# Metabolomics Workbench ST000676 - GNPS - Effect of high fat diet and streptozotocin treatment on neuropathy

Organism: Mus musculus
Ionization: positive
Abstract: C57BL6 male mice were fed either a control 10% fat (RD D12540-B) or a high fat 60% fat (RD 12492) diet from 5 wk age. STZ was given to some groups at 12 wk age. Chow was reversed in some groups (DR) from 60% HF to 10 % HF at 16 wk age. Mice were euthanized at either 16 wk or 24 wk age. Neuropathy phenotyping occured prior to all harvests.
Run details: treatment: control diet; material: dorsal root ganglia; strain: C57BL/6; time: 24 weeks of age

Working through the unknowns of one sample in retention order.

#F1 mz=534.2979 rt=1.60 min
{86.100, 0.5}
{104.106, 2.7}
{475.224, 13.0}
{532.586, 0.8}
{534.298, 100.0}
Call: Likely formula C24H50NO7P ([M+K]+, ion C24H50KNO7P+). Likely class: Glycerophospholipids.
Assigned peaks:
- 534.298: C24H50KNO7P+ (precursor)
- 475.224: C21H41KO7P+
- 104.106: C5H14NO+

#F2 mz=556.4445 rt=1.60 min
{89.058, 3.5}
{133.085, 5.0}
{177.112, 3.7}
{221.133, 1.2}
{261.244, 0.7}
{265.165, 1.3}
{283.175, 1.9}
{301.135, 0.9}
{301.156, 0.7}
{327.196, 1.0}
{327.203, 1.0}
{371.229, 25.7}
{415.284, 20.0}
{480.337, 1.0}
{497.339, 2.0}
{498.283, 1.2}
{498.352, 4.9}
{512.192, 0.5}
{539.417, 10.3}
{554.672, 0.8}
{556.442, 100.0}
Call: Likely Octaethylene glycol monododecyl ether, CCCCCCCCCCCCOCCOCCOCCOCCOCCOCCOCCOCCO or a close isomer (C28H58O9, [M+NH4]+). Likely class: Organooxygen compounds.
Assigned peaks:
- 556.442: C28H62NO9+ (precursor)
- 539.417: C28H59O9+
- 371.229: C16H35O9+
- 283.175: C12H27O7+
- 265.165: C12H25O6+
- 221.133: C17H17+
- 177.112: C8H17O4+
- 133.085: C6H13O3+
- 89.058: C4H9O2+
Candidates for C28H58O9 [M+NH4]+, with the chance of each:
- Octaethylene glycol monododecyl ether, CCCCCCCCCCCCOCCOCCOCCOCCOCCOCCOCCOCCO (0.72)
- none of these (0.28)

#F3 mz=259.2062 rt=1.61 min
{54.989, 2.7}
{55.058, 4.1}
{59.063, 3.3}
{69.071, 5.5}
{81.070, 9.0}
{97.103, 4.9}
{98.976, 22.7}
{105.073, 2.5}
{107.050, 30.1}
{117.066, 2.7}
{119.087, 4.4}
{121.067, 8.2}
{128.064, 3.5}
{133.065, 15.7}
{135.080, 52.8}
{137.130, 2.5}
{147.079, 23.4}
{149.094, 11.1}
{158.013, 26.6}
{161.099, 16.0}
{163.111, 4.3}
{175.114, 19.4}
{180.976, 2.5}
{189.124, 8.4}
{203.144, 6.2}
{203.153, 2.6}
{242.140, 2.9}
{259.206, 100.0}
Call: Best ion formula, uncertain: C18H27O+. This scan alone may not settle the call.

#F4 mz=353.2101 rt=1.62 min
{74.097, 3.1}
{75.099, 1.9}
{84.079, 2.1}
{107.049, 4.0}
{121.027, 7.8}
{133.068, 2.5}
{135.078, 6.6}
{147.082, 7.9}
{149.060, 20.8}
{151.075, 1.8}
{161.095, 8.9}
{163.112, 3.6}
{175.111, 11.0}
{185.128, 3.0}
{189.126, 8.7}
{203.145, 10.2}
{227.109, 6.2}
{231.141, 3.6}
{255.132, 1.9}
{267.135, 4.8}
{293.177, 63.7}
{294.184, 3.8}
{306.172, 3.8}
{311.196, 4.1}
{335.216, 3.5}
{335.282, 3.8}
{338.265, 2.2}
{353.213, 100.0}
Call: Best ion formula, uncertain: C23H29O3+. This scan alone may not settle the call.

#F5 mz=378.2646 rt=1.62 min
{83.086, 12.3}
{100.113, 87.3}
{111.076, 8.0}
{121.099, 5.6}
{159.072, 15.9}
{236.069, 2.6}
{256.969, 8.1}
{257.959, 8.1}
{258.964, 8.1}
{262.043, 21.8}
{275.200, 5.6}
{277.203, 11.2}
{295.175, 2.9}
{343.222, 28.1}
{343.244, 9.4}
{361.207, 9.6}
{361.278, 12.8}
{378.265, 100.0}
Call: Best ion formula, uncertain: C22H36NO4+.
Assigned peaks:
- 378.265: C22H36NO4+ (precursor)
- 275.200: C18H27O2+
- 100.113: C6H14N+
- 83.086: C6H11+

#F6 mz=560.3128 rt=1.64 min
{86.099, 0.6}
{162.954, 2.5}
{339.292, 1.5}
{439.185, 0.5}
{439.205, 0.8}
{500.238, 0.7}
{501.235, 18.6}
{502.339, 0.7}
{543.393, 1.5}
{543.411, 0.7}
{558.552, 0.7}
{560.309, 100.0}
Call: A weak lead: LPC 18:1, C26H52NO7P, [M+K]+. This scan alone may not settle the call.
Assigned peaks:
- 560.309: C26H52KNO7P+ (precursor)
- 501.235: C23H43KO7P+
- 162.954: C2H5KO4P+

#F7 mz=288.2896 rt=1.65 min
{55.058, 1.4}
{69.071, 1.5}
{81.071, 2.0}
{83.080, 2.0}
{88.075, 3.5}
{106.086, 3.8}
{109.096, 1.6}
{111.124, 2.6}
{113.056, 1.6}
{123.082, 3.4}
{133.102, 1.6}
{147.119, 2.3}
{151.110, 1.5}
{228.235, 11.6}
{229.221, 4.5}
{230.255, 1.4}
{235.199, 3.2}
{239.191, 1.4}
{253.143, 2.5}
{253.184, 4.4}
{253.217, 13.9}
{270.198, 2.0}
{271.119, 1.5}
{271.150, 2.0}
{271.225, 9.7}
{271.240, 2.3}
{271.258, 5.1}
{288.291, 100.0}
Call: Best ion formula, uncertain: C17H38NO2+.

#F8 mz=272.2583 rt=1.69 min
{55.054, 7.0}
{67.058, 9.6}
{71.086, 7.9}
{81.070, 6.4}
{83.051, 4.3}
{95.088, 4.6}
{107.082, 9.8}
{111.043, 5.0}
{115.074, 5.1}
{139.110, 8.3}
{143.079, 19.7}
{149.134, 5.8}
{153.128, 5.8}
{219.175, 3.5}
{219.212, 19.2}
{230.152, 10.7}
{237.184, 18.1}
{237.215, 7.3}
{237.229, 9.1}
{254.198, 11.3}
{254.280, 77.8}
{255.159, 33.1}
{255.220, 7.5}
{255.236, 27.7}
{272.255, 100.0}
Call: Best ion formula, uncertain: C16H34NO2+.

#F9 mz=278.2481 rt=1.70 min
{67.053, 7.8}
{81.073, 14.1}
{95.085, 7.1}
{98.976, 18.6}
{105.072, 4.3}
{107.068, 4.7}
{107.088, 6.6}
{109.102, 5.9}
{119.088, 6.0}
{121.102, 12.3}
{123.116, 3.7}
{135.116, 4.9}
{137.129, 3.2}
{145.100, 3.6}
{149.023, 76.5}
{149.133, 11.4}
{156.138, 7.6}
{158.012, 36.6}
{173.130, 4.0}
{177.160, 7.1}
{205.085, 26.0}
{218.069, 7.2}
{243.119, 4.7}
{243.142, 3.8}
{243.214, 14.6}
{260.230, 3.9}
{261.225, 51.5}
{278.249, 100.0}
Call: Low-mass fragments fit 149.133 C11H17+, 135.116 C10H15+, 121.102 C9H13+, 109.102 C8H13+. No confident formula. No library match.

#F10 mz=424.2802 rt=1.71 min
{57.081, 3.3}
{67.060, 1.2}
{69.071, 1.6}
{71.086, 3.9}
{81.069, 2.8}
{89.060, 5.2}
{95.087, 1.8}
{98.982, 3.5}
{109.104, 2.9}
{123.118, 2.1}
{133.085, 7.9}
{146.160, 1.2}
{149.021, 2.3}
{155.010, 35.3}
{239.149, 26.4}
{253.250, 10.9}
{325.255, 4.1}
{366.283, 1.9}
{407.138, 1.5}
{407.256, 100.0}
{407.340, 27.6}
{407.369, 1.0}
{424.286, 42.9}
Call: Low-mass fragments fit 89.060 C4H9O2+. Formula candidates: C20H43NO6P+ 0.25. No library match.

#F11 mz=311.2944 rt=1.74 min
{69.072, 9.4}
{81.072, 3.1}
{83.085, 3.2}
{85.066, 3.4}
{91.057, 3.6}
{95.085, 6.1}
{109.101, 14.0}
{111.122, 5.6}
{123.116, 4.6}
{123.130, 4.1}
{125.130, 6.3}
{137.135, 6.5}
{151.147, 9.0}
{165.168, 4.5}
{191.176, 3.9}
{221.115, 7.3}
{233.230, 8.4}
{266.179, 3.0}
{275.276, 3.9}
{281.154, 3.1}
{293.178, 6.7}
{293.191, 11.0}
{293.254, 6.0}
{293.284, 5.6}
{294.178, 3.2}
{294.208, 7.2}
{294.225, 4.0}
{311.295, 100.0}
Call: Composition C20H39O2+; not identified further.

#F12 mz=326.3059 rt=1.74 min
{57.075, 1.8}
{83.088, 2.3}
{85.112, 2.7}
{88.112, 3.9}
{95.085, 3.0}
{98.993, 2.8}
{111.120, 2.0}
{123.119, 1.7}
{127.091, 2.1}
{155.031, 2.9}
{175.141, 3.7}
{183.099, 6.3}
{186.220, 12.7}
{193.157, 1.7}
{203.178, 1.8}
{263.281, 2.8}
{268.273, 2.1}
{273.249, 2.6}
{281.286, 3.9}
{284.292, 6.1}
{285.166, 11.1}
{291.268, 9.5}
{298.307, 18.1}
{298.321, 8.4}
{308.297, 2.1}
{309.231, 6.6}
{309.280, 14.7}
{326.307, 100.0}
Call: Composition C20H40NO2+; not identified further.

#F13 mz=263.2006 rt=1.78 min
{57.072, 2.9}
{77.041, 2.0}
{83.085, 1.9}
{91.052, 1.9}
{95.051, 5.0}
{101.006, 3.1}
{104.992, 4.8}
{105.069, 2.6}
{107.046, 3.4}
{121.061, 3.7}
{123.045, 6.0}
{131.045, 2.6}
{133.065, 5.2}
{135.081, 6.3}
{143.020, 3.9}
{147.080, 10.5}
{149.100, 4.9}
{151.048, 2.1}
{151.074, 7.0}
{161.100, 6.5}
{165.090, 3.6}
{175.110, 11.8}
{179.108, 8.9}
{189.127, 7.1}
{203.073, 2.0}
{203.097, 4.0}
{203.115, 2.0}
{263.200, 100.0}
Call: Composition C17H27O2+; not identified further. This scan alone may not settle the call.

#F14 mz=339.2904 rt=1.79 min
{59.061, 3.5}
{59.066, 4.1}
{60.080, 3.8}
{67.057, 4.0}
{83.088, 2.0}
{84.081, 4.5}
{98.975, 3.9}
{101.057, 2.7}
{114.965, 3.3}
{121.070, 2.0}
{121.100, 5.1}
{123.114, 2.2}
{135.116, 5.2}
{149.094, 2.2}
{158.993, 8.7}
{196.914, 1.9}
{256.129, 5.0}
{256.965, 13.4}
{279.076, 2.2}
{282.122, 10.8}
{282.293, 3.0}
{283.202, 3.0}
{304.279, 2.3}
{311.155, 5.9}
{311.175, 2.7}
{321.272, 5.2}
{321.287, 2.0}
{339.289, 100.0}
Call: Low-mass fragments fit 84.081 C5H10N+, 60.080 C3H10N+, 59.061 C2H7N2+. Often a marker: 84.081 (lysine or pipecolate immonium); isomers are possible. No confident formula. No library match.

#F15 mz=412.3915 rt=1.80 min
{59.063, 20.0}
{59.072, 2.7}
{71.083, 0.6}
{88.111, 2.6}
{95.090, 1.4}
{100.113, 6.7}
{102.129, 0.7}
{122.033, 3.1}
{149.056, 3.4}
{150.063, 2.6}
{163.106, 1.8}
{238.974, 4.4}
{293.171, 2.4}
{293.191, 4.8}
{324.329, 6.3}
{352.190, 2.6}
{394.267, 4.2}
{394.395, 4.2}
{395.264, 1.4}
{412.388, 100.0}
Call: Low-mass fragments fit 163.106 C6H15N2O3+, 100.113 C6H14N+, 88.111 C5H14N+. No confident formula. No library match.

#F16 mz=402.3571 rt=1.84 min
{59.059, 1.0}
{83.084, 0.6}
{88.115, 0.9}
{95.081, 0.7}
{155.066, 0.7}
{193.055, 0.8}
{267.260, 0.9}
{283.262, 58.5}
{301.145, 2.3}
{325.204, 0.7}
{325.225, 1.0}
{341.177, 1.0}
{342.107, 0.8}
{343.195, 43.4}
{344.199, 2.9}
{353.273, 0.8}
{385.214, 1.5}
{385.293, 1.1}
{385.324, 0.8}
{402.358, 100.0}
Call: Best ion formula, uncertain: C23H48NO4+. This scan alone may not settle the call.
Assigned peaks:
- 402.358: C23H48NO4+ (precursor)
- 283.262: C18H35O2+

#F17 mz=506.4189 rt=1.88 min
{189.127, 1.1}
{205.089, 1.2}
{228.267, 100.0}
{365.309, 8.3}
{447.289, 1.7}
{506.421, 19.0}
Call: Best ion formula, uncertain: C31H56NO4+. This scan alone may not settle the call.
Assigned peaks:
- 506.421: C31H56NO4+ (precursor)
- 228.267: C15H34N+

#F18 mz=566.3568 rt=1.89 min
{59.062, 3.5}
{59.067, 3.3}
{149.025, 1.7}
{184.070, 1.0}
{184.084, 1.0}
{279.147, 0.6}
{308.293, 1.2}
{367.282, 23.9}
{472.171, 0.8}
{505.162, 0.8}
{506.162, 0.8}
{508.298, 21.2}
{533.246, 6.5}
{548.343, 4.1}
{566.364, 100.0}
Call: Neutral losses: H2O to 548.343. No confident formula. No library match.

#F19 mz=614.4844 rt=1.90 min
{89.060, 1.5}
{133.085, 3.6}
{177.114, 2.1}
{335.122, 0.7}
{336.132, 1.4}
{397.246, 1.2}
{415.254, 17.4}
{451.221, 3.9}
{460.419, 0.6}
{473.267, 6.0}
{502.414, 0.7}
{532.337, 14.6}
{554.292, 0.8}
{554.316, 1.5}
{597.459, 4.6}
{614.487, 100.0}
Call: Likely formula C31H64O10 ([M+NH4]+, ion C31H68NO10+).
Assigned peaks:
- 614.487: C31H68NO10+ (precursor)
- 597.459: C31H65O10+
- 415.254: C18H39O10+
- 133.085: C6H13O3+
- 89.060: C4H9O2+
Candidates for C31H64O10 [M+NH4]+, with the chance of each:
- CCCCCCCCCCCCCOCCOCCOCCOCCOCCOCCOCCOCCOCCO (0.17)
- CC(C)CCCCCCCCCCOCCOCCOCCOCCOCCOCCOCCOCCOCCO (0.07)
- CCCCCCCCCCCC(C)OCCOCCOCCOCCOCCOCCOCCOCCOCCO (in silico) (0.06)
- none of these (0.70)
